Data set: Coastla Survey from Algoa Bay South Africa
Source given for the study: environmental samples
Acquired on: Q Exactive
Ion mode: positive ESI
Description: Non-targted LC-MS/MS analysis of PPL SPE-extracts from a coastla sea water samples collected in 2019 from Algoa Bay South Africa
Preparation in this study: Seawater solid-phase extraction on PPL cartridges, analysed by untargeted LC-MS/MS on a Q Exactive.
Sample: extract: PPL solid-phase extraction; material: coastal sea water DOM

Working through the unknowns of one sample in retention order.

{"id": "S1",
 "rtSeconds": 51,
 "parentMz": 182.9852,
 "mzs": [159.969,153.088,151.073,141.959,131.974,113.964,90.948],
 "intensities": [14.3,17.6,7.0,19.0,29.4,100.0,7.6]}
Reads as inorganic or metal-containing ion. Estimated probability 0.80.

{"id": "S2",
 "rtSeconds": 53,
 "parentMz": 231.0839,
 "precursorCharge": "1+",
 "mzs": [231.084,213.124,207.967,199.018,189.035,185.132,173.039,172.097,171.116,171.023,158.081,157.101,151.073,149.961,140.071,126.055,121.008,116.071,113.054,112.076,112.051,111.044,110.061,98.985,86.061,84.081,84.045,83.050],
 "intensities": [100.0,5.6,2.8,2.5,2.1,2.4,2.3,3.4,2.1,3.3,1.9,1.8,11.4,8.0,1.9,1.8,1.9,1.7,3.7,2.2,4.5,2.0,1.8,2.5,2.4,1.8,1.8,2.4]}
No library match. Formula: undetermined. Fragments with one fitting formula: 158.081 C7H12NO3+, 157.101 C12H13+, 140.071 C7H10NO2+, 126.055 C6H8NO2+, 112.076 C6H10NO+, 112.051 C4H6N3O+, 110.061 C6H8NO+, 84.081 C5H10N+. Often a marker: 84.081 (lysine or pipecolate immonium); isomers are possible.

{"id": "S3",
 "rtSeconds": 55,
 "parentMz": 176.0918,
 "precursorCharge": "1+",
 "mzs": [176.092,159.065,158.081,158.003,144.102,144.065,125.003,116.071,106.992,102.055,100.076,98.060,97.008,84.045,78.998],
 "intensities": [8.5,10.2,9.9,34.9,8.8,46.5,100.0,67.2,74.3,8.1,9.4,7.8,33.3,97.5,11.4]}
C7H14NO4+; most likely C7H13NO4 as [M+H]+. No structure assigned. Some main peaks are unassigned, so the spectrum may be mixed.

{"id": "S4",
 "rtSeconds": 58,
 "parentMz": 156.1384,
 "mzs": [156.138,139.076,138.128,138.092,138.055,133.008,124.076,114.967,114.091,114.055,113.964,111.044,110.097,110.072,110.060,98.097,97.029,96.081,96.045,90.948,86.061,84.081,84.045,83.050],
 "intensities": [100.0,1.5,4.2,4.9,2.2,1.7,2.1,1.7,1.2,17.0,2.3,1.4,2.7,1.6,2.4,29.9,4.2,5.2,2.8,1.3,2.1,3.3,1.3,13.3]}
C9H18NO+; most likely C9H17NO as [M+H]+. No structure assigned. Estimated probability 0.83.
Fragment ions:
- 83.050: C5H7O+
- 84.045: C4H6NO+
- 84.081: C5H10N+
- 86.061: C4H8NO+
- 96.081: C6H10N+
- 98.097: C6H12N+
- 110.097: C7H12N+
- 114.091: C6H12NO+
- 138.128: C9H16N+
- 156.138: C9H18NO+ precursor

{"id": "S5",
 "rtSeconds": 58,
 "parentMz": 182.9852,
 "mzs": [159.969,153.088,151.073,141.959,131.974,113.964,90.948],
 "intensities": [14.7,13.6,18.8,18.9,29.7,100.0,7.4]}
Reads as inorganic or metal-containing ion. Estimated probability 0.80.

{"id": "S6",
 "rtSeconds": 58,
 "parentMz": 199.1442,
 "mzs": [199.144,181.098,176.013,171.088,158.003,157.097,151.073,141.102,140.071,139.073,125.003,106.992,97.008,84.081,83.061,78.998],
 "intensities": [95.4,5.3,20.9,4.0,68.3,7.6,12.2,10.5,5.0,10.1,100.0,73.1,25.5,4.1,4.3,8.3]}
Best ion formula, uncertain: C10H19N2O2+. May be an in-source fragment. Some main peaks are unassigned, so the spectrum may be mixed.

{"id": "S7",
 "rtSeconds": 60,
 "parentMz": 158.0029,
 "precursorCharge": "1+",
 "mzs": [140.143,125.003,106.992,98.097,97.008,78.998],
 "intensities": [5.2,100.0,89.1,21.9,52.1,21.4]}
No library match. Formula: undetermined.

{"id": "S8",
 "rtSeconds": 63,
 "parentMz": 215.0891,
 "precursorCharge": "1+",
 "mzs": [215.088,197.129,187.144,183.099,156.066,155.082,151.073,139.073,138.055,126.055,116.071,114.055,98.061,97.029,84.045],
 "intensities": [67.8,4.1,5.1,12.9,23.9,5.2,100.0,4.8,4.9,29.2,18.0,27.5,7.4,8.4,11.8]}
Best ion formula, uncertain: C8H16NaO5+. This spectrum alone may not be enough to confirm it.

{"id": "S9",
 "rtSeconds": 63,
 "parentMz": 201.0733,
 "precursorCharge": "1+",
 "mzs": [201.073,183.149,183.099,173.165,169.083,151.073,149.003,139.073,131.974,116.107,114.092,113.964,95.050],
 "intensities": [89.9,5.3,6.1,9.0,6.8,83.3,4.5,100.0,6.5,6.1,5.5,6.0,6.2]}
Best ion formula, uncertain: C7H14NaO5+. Estimated probability 0.55.
Fragment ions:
- 95.050: C6H7O+
- 139.073: C6H12NaO2+
- 201.073: C7H14NaO5+ precursor
Chance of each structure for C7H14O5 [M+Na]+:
- 7-(trioxidanyl)heptanoic acid, O=C(O)CCCCCCOOO, p=0.14
- something else, p=0.86

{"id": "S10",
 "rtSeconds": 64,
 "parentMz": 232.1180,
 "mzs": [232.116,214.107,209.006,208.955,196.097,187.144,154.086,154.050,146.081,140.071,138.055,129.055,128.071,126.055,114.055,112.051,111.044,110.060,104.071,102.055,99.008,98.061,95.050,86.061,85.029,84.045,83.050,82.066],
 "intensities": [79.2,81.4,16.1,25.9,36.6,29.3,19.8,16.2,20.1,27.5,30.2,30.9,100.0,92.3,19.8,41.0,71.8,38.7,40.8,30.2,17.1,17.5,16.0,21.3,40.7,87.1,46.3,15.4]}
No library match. Formula: undetermined. Losses from the precursor: H2O to 214.107, 2 H2O to 196.097, C6H10O4 to 86.061. Fragments with one fitting formula: 154.086 C8H12NO2+, 146.081 C6H12NO3+, 140.071 C7H10NO2+, 129.055 C6H9O3+, 128.071 C6H10NO2+, 126.055 C6H8NO2+, 114.055 C5H8NO2+, 112.051 C4H6N3O+, 111.044 C6H7O2+, 110.060 C6H8NO+, 104.071 C4H10NO2+, 102.055 C4H8NO2+, 99.008 C4H3O3+.

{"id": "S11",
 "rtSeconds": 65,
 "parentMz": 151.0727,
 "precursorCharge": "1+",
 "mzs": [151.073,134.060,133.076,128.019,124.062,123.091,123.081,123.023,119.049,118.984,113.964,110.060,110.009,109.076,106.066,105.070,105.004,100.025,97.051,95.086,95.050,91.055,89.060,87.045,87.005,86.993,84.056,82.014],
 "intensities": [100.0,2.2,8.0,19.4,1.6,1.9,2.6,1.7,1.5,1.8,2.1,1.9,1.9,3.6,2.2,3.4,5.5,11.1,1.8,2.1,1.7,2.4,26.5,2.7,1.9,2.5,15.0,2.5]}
Best ion formula, uncertain: C5H7N6+. May be an in-source fragment.

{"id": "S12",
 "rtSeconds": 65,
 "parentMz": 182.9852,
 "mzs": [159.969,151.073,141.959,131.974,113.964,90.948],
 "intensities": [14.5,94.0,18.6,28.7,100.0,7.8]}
Reads as iron adduct ion (FeC5H7N2O2+). Estimated probability 0.52.

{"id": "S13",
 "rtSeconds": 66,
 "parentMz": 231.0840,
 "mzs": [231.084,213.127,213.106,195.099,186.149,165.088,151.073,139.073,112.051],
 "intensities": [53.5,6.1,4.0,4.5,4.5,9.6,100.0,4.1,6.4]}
Best ion formula, uncertain: C8H16NaO6+. This spectrum alone may not be enough to confirm it. Estimated probability 0.67.
Fragment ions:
- 139.073: C6H12NaO2+
- 151.073: C7H12NaO2+
- 231.084: C8H16NaO6+ precursor

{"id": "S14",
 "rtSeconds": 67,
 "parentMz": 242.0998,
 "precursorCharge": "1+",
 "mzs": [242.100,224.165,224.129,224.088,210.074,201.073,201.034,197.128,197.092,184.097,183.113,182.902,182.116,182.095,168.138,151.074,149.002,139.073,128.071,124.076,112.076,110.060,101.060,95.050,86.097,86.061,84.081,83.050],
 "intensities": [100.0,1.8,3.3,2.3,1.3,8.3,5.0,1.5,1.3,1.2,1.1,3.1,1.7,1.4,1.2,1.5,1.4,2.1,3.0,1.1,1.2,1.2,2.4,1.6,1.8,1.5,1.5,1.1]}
Best ion formula, uncertain: C9H17NNaO5+. Estimated probability 0.60.
Fragment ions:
- 83.050: C5H7O+
- 84.081: C5H10N+
- 86.061: C4H8NO+
- 86.097: C5H12N+
- 95.050: C6H7O+
- 101.060: C5H9O2+
- 110.060: C6H8NO+
- 112.076: C6H10NO+
- 124.076: C7H10NO+
- 128.071: C6H10NO2+
- 139.073: C6H12NaO2+
- 151.074: C7H12NaO2+
- 184.097: C9H14NO3+
- 201.073: C7H14NaO5+
- 210.074: C8H13NNaO4+
- 242.100: C9H17NNaO5+ precursor

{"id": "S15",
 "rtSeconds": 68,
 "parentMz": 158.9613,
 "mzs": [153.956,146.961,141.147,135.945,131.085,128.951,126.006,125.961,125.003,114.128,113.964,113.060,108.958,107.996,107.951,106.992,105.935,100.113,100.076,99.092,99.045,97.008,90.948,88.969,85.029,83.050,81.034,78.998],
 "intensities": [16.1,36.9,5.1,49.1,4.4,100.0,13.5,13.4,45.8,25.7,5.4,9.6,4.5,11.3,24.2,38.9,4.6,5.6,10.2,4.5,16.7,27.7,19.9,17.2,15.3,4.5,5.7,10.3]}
Reads as iron adduct ion (FeC3H5NO3+). Estimated probability 0.97.

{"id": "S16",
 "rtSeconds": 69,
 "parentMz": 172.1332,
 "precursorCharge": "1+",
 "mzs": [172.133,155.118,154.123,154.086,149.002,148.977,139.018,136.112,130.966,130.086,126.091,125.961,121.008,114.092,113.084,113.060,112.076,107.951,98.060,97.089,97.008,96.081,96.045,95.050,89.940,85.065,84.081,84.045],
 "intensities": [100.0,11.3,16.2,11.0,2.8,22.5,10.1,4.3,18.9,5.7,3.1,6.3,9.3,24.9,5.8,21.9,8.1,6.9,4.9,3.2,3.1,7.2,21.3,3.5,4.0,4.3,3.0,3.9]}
C9H18NO2+; most likely C9H17NO2 as [M+H]+. No structure assigned.

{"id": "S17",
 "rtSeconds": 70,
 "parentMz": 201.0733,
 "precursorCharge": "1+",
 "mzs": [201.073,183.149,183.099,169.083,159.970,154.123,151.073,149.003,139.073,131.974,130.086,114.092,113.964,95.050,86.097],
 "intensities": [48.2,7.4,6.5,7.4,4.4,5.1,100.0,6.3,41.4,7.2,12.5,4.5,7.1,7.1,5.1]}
Best ion formula, uncertain: C7H14NaO5+.

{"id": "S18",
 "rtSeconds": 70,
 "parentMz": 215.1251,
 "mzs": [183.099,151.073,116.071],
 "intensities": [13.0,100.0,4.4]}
Best ion formula, uncertain: C7H15N6O2+. Another ion of the same compound would help confirm this. Estimated probability 0.84.
Fragment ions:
- 183.099: C6H11N6O+

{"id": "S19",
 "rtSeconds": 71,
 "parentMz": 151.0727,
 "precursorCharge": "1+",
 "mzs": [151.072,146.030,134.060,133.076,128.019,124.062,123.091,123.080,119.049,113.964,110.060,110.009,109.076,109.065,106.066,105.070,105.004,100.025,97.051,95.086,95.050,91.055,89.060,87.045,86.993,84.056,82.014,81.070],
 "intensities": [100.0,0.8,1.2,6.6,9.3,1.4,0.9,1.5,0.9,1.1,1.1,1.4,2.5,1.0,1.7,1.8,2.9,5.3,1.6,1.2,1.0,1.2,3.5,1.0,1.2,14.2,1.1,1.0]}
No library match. Formula: undetermined. Losses from the precursor: HCN to 124.062. Fragments with one fitting formula: 110.060 C6H8NO+, 109.076 C6H9N2+, 106.066 C7H8N+, 97.051 C3H5N4+, 95.086 C7H11+.
